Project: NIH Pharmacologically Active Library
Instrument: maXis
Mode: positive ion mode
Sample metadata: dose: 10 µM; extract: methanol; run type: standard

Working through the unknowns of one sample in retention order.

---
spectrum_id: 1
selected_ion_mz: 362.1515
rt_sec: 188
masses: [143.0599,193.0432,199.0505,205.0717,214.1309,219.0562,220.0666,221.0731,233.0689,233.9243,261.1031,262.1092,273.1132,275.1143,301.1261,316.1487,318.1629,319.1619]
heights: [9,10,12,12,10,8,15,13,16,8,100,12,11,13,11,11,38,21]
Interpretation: [M+H]+ of C18H20FN3O4, probably Levofloxacin, CC1COc2c(N3CCN(C)CC3)c(F)cc3c(=O)c(C(=O)O)cn1c23.
Fragment ions: 219.0562 C11H8FN2O2+ loss of C7H13NO2; 273.1132 C16H17O4+ loss of C2H4FN3; 318.1629 C17H21FN3O2+ loss of CO2
Possible structures for C18H20FN3O4 [M+H]+ (probability): Levofloxacin, CC1COc2c(N3CCN(C)CC3)c(F)cc3c(=O)c(C(=O)O)cn1c23 (0.77); CC1COc2c(N3CCN(C)CC3)c(F)cn3c(=O)c(C(=O)O)cc1c23 (0.05); other (0.18)

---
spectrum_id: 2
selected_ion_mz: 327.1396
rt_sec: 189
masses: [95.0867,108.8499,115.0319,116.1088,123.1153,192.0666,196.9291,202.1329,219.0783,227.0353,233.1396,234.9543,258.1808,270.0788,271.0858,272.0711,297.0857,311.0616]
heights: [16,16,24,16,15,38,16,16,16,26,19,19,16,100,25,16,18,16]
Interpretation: [M+H]+ of C18H19ClN4; best candidate, uncertain: Clozapine, CN1CCN(C2=Nc3cc(Cl)ccc3Nc3ccccc32)CC1.
Fragment ions: 95.0867 C7H11+; 115.0319 C6H8Cl+; 123.1153 C9H15+; 202.1329 C12H16N3+ loss of C6H4ClN; 227.0353 C13H8ClN2+ loss of C5H12N2; 270.0788 C15H13ClN3+ loss of C3H7N
Possible structures for C18H19ClN4 [M+H]+ (probability): Clozapine, CN1CCN(C2=Nc3cc(Cl)ccc3Nc3ccccc32)CC1 (0.61); CN1CCN(C2=Nc3ccccc3Nc3ccc(Cl)cc32)CC1 (0.06); other (0.33)

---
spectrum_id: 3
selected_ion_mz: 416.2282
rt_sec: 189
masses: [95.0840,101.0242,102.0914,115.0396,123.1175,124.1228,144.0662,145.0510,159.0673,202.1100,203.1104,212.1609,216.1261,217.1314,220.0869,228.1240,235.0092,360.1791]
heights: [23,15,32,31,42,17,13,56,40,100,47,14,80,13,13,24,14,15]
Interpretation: The ion is C20H34NO8+. A better scan would help confirm this.

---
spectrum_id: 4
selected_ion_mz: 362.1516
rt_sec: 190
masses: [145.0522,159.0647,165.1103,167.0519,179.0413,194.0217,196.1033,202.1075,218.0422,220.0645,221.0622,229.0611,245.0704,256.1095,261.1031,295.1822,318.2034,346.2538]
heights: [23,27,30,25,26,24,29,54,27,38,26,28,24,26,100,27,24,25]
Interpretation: [M+H]+ of C18H20FN3O4; best candidate, uncertain: Levofloxacin, CC1COc2c(N3CCN(C)CC3)c(F)cc3c(=O)c(C(=O)O)cn1c23.
Fragment ions: 159.0647 C7H11O4+; 202.1075 C9H16NO4+ loss of C9H5FN2; 218.0422 C11H8NO4+ loss of C7H13FN2
Possible structures for C18H20FN3O4 [M+H]+ (probability): Levofloxacin, CC1COc2c(N3CCN(C)CC3)c(F)cc3c(=O)c(C(=O)O)cn1c23 (0.57); COc1c(N2CCNCC2)c(F)cc2c(=O)c(C(=O)O)cn(C3CC3)c12 (0.10); CC1CNCCN1c1c(F)cc2c(=O)c(C(=O)O)cn(C3CC3)c2c1O (in silico) (0.03); other (0.30)

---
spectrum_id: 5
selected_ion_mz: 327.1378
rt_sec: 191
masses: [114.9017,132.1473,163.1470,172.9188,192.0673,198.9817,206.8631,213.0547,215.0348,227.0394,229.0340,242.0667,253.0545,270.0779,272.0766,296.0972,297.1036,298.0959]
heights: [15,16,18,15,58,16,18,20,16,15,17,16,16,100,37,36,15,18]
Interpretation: [M+H]+ of C18H19ClN4; best candidate, uncertain: Clozapine, CN1CCN(C2=Nc3cc(Cl)ccc3Nc3ccccc32)CC1.
Fragment ions: 215.0348 C12H8ClN2+ loss of C6H12N2; 253.0545 C15H10ClN2+ loss of C3H10N2; 270.0779 C15H13ClN3+ loss of C3H7N; 296.0972 C17H15ClN3+ loss of CH5N
Possible structures for C18H19ClN4 [M+H]+ (probability): Clozapine, CN1CCN(C2=Nc3cc(Cl)ccc3Nc3ccccc32)CC1 (0.61); CN1CCN(C2=Nc3ccccc3Nc3ccc(Cl)cc32)CC1 (0.05); other (0.34)

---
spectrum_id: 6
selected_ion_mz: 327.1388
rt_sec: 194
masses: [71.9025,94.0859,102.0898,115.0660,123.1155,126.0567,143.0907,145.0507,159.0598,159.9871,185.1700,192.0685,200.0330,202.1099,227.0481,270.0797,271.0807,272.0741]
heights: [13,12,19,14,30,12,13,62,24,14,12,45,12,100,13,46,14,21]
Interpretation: Ion formula probably C18H20ClN4+.

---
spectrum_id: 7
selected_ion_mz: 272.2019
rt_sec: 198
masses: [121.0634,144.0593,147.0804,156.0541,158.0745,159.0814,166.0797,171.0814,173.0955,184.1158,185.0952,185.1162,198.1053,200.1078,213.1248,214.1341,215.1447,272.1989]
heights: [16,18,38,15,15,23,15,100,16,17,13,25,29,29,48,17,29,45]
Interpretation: [M+H]+ of C18H25NO; best candidate, uncertain: Dextromethorphan, COc1ccc2c(c1)C13CCCCC1C(C2)N(C)CC3. Class: Morphinans.
Fragment ions: 121.0634 C8H9O+ loss of C10H17N; 147.0804 C10H11O+ loss of C8H15N; 159.0814 C11H11O+ loss of C7H15N; 171.0814 C12H11O+ loss of C6H15N; 173.0955 C12H13O+ loss of C6H13N; 185.0952 C13H13O+ loss of C5H13N; 200.1078 C13H14NO+ loss of C5H12; 213.1248 C15H17O+ loss of C3H9N; 215.1447 C15H19O+ loss of C3H7N; 272.1989 C18H26NO+ (precursor)
Possible structures for C18H25NO [M+H]+ (probability): Dextromethorphan, COc1ccc2c(c1)C13CCCCC1C(C2)N(C)CC3 (0.57); CN1CCC23CCCCC2C(Cc2ccc(O)cc23)C1 (0.06); CC1CCC23CCN(C)C(Cc4ccc(O)cc42)C3C1 (0.05); Cc1cc(O)cc2c1CC1C3CCCCC23CCN1C (0.04); Cc1cc2c(cc1O)C13CCCCC1C(C2)N(C)CC3 (0.03); other (0.25)

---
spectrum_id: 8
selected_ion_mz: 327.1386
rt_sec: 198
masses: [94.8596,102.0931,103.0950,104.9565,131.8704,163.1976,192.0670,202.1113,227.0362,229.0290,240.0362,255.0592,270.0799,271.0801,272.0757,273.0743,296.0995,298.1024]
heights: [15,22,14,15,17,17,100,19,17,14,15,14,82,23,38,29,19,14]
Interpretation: [M+H]+ of C18H19ClN4; best candidate, uncertain: Clozapine, CN1CCN(C2=Nc3cc(Cl)ccc3Nc3ccccc32)CC1. Much of the strong signal is not assigned to this ion.

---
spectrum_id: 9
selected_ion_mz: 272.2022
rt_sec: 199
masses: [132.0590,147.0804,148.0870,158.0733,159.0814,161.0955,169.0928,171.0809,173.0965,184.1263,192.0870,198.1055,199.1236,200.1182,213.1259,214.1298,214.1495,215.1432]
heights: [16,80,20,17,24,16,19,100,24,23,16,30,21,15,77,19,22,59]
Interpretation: [M+H]+ of C18H25NO; best candidate, uncertain: Dextromethorphan, COc1ccc2c(c1)C13CCCCC1C(C2)N(C)CC3. Class: Morphinans.
Fragment ions: 147.0804 C10H11O+ loss of C8H15N; 159.0814 C11H11O+ loss of C7H15N; 161.0955 C11H13O+ loss of C7H13N; 171.0809 C12H11O+ loss of C6H15N; 173.0965 C12H13O+ loss of C6H13N; 213.1259 C15H17O+ loss of C3H9N; 215.1432 C15H19O+ loss of C3H7N
Possible structures for C18H25NO [M+H]+ (probability): Dextromethorphan, COc1ccc2c(c1)C13CCCCC1C(C2)N(C)CC3 (0.61); CNCCC12CCCCC1C=Cc1ccc(OC)cc12 (0.06); CN1CCC23CCCCC2(C)C1Cc1ccc(O)cc13 (0.05); Cc1cc(O)cc2c1CC1C3CCCCC23CCN1C (0.04); Cc1cc2c(cc1O)C13CCCCC1C(C2)N(C)CC3 (0.04); other (0.20)

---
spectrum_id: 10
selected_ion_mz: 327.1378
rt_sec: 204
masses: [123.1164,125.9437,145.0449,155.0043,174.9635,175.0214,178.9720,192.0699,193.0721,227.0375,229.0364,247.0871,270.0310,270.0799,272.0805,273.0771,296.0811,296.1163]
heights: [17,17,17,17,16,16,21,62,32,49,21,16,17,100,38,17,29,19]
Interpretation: [M+H]+ of C18H19ClN4; best candidate, uncertain: Clozapine, CN1CCN(C2=Nc3cc(Cl)ccc3Nc3ccccc32)CC1. Much of the strong signal is not assigned to this ion.

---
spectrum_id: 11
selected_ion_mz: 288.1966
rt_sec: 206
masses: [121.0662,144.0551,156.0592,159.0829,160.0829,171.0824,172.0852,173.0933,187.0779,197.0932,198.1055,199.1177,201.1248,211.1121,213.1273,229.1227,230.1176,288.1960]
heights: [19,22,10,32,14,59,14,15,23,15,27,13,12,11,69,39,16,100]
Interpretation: The ion is C18H26NO2+.

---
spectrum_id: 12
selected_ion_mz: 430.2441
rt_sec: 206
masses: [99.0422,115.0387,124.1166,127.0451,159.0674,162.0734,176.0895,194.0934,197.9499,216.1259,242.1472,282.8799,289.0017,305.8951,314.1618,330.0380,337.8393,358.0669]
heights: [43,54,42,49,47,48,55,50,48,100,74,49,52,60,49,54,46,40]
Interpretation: The ion is C21H36NO8+. A better scan would help confirm this. Much of the strong signal is not assigned to this ion.

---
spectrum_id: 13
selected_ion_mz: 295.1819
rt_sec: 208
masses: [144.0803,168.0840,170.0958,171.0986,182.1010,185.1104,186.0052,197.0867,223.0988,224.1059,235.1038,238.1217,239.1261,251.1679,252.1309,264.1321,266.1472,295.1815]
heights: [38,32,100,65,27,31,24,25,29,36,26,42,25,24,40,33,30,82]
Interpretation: Ion formula probably C19H23N2O+. Much of the strong signal is not assigned to this ion.

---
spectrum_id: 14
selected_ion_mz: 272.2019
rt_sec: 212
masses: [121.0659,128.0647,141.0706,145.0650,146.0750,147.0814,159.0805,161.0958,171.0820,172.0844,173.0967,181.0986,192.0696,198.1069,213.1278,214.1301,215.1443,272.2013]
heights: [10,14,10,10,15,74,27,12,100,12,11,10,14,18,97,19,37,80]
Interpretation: The ion is C18H26NO+.
Fragment ions: 121.0659 C8H9O+ loss of C10H17N; 141.0706 C11H9+ loss of C7H17NO; 145.0650 C10H9O+ loss of C8H17N; 147.0814 C10H11O+ loss of C8H15N; 159.0805 C11H11O+ loss of C7H15N; 161.0958 C11H13O+ loss of C7H13N; 173.0967 C12H13O+ loss of C6H13N; 213.1278 C15H17O+ loss of C3H9N; 215.1443 C15H19O+ loss of C3H7N; 272.2013 C18H26NO+ (precursor)

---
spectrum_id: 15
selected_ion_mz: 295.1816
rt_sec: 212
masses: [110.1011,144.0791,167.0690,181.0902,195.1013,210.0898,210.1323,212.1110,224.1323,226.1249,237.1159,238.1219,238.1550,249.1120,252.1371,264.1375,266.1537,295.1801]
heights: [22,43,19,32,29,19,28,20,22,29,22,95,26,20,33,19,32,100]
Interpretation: [M+H]+ of C19H22N2O; best candidate, uncertain: Vinburnine, CCC12CCCN3CCc4c(n(c5ccccc45)C(=O)C1)C32.
Fragment ions: 144.0791 C10H10N+ loss of C9H13NO; 210.0898 C14H12NO+ loss of C5H11N; 238.1219 C16H16NO+ loss of C3H7N; 252.1371 C17H18NO+ loss of C2H5N; 264.1375 C18H18NO+ loss of CH5N; 266.1537 C18H20NO+ loss of CH3N; 295.1801 C19H23N2O+ (precursor)
Possible structures for C19H22N2O [M+H]+ (probability): Vinburnine, CCC12CCCN3CCc4c(n(c5ccccc45)C(=O)C1)C32 (0.61); Tacamonine, CCC1CC2CC(=O)n3c4c(c5ccccc53)CCN(C1)C42 (0.04); CCC12CC3OC1CCN1CCc4c(n3c3ccccc43)C12 (0.03); other (0.32)

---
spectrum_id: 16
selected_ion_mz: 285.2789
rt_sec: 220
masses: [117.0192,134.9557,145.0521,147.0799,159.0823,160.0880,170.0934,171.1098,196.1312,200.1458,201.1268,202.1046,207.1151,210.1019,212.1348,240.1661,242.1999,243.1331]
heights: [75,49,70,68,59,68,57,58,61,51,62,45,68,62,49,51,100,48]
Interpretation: Ion formula probably C18H37O2+. A better scan would help confirm this. Much of the strong signal is not assigned to this ion.

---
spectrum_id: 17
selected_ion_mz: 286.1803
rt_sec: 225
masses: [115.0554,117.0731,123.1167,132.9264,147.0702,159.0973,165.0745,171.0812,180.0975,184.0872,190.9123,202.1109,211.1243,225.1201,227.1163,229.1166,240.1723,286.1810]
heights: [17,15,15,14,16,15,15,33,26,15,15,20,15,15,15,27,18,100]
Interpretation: Ion formula probably C18H24NO2+. Much of the strong signal is not assigned to this ion.

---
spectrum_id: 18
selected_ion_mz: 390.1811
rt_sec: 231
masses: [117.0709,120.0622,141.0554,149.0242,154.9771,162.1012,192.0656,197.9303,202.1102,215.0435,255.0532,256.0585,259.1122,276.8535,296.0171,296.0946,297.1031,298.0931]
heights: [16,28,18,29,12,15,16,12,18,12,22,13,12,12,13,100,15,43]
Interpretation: [M+Na]+ of C21H25N3O3; a weak lead is Tiracizine, CCOC(=O)Nc1ccc2c(c1)N(C(=O)CN(C)C)c1ccccc1CC2 or something close to it. This ion alone may not settle the call.
Fragment ions: 117.0709 C9H9+; 141.0554 C7H9O3+; 149.0242 C8H5O3+; 192.0656 C10H10NO3+ loss of C11H15N2Na; 259.1122 C19H15O+ loss of C2H10N3NaO2

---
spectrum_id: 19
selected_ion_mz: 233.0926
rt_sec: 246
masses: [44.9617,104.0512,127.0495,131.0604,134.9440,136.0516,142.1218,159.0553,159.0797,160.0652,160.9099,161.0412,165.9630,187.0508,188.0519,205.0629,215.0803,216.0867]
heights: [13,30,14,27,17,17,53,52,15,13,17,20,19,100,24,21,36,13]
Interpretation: [M+H]+ of C12H12N2O3, probably nalidixic acid, CCn1cc(C(=O)O)c(=O)c2ccc(C)nc21.
Fragment ions: 127.0495 C5H7N2O2+ loss of C7H6O; 131.0604 C8H7N2+ loss of C4H6O3; 159.0553 C9H7N2O+ loss of C3H6O2; 159.0797 C11H11O+ loss of CH2N2O2; 187.0508 C10H7N2O2+ loss of C2H6O; 215.0803 C12H11N2O2+ loss of H2O
Possible structures for C12H12N2O3 [M+H]+ (probability): nalidixic acid, CCn1cc(C(=O)O)c(=O)c2ccc(C)nc21 (0.84); other (0.16)

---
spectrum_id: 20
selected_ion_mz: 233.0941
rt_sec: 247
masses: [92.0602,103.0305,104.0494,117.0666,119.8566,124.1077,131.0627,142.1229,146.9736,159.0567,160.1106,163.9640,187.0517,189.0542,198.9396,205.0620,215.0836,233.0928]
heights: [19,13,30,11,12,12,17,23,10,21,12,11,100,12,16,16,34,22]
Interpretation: [M+H]+ of C12H12N2O3, probably nalidixic acid, CCn1cc(C(=O)O)c(=O)c2ccc(C)nc21.
Fragment ions: 104.0494 C7H6N+ loss of C5H7NO3; 117.0666 C4H9N2O2+ loss of C8H4O; 159.0567 C9H7N2O+ loss of C3H6O2; 187.0517 C10H7N2O2+ loss of C2H6O; 205.0620 C10H9N2O3+ loss of C2H4; 233.0928 C12H13N2O3+ (precursor)
Possible structures for C12H12N2O3 [M+H]+ (probability): nalidixic acid, CCn1cc(C(=O)O)c(=O)c2ccc(C)nc21 (0.84); other (0.16)

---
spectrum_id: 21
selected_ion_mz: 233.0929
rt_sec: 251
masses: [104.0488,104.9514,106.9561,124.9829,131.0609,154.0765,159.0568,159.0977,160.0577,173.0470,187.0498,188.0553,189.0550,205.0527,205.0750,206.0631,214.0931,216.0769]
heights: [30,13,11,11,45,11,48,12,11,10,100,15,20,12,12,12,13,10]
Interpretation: [M+H]+ of C12H12N2O3; best candidate, uncertain: nalidixic acid, CCn1cc(C(=O)O)c(=O)c2ccc(C)nc21.
Fragment ions: 104.0488 C7H6N+ loss of C5H7NO3; 131.0609 C8H7N2+ loss of C4H6O3; 187.0498 C10H7N2O2+ loss of C2H6O; 189.0550 C11H9O3+ loss of CH4N2
Possible structures for C12H12N2O3 [M+H]+ (probability): nalidixic acid, CCn1cc(C(=O)O)c(=O)c2ccc(C)nc21 (0.57); other (0.43)

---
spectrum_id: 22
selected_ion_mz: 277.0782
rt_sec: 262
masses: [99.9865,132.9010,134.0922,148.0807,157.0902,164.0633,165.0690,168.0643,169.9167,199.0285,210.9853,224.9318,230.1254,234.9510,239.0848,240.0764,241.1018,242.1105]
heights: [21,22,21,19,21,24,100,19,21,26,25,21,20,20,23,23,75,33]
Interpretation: Ion formula probably C19H14Cl+. Much of the strong signal is not assigned to this ion.

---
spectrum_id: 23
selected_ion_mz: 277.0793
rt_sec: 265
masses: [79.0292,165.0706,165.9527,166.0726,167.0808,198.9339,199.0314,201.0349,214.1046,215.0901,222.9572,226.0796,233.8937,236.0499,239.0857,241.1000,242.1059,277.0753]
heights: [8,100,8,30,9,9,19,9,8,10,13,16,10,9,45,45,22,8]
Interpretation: Ion formula probably C11H12F3N2O3+.

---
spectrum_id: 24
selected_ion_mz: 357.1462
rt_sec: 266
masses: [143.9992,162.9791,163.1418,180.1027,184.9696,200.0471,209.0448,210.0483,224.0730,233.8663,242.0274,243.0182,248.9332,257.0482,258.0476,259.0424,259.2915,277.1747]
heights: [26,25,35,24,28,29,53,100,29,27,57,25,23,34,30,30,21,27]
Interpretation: [M+H]+ of C20H24N2S2, probably Methiothepin, CSc1ccc2c(c1)C(N1CCN(C)CC1)Cc1ccccc1S2. Much of the strong signal is not assigned to this ion.

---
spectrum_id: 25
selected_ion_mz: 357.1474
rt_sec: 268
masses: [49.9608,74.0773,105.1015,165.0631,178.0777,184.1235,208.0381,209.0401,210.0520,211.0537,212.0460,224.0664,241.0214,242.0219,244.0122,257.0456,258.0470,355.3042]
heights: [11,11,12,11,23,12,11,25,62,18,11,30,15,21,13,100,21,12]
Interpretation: [M+H]+ of C20H24N2S2; best candidate, uncertain: Methiothepin, CSc1ccc2c(c1)C(N1CCN(C)CC1)Cc1ccccc1S2.
Fragment ions: 209.0401 C14H9S+ loss of C6H16N2S; 257.0456 C15H13S2+ loss of C5H12N2
Possible structures for C20H24N2S2 [M+H]+ (probability): Methiothepin, CSc1ccc2c(c1)C(N1CCN(C)CC1)Cc1ccccc1S2 (0.61); CSc1cccc2c1Sc1ccccc1CC2N1CCN(C)CC1 (0.05); CSc1ccc2c(c1)Sc1ccccc1CC2N1CCN(C)CC1 (0.05); other (0.29)
